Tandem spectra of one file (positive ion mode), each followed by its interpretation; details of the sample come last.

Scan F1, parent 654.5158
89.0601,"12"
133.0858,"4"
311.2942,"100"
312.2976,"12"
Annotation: Small ions: 89.0601 C4H9O2+. Elutes at 8.3 min.

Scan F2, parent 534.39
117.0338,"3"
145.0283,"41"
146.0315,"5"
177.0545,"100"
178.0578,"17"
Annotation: Tentative composition C32H53O6+. What was isolated is the M+1 isotope of that ion. Estimated probability 0.62. Elutes at 8.4 min.

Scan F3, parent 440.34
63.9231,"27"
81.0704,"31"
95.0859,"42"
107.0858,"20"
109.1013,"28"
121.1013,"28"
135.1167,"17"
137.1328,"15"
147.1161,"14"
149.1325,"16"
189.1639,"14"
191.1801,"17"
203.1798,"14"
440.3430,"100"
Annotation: Small ions: 137.1328 C10H17+, 109.1013 C8H13+, 107.0858 C8H11+, 95.0859 C7H11+, 81.0704 C6H9+. Elutes at 8.4 min.

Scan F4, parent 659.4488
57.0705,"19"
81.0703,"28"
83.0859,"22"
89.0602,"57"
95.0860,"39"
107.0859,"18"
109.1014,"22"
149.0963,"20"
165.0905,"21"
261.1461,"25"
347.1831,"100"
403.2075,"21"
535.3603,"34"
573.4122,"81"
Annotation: Small ions: 149.0963 C10H13O+, 109.1014 C8H13+, 107.0859 C8H11+, 95.0860 C7H11+, 89.0602 C4H9O2+, 83.0859 C6H11+, 81.0703 C6H9+, 57.0705 C4H9+. Elutes at 8.4 min.

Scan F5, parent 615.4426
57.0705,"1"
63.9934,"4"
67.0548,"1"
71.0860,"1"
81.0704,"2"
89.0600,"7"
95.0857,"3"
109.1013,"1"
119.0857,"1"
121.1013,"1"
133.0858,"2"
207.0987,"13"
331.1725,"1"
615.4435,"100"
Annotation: Small ions: 119.0857 C9H11+, 109.1013 C8H13+, 95.0857 C7H11+, 89.0600 C4H9O2+, 81.0704 C6H9+, 71.0860 C5H11+, 67.0548 C5H7+, 57.0705 C4H9+. Elutes at 8.4 min.

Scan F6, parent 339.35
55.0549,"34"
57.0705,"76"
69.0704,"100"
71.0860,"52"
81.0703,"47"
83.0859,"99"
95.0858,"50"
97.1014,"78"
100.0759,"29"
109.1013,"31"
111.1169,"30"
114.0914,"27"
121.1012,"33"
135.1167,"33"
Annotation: Small ions: 111.1169 C8H15+, 109.1013 C8H13+, 100.0759 C5H10NO+, 97.1014 C7H13+, 95.0858 C7H11+, 83.0859 C6H11+, 81.0703 C6H9+, 71.0860 C5H11+, 69.0704 C5H9+, 57.0705 C4H9+, 55.0549 C4H7+. Elutes at 8.4 min.

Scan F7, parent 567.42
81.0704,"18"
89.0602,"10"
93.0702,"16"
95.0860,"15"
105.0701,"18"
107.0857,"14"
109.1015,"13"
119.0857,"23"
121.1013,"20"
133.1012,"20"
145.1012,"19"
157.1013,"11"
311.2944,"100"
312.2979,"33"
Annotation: Small ions: 157.1013 C12H13+, 119.0857 C9H11+, 109.1015 C8H13+, 107.0857 C8H11+, 105.0701 C8H9+, 95.0860 C7H11+, 93.0702 C7H9+, 89.0602 C4H9O2+, 81.0704 C6H9+. Elutes at 8.4 min.

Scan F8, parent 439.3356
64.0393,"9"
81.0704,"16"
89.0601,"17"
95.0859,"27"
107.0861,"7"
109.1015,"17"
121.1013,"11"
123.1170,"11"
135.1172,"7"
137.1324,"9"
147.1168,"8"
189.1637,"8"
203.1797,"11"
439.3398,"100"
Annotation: Small ions: 137.1324 C10H17+, 109.1015 C8H13+, 107.0861 C8H11+, 95.0859 C7H11+, 89.0601 C4H9O2+, 81.0704 C6H9+. Elutes at 8.4 min.

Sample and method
Organism or sample type: Euphorbiaceae
Instrument: Q-Exactive Plus
Preparation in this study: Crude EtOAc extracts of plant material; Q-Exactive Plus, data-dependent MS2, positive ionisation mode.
Sample: method: Q-Exactive Plus, ddMS2, positive mode; extract: ethyl acetate; material: plant crude extract; setting: New Caledonia
Project: New Caledonian Euphorbiaceae part1
Keywords: euphorbiaceae, new-caledonia
MassIVE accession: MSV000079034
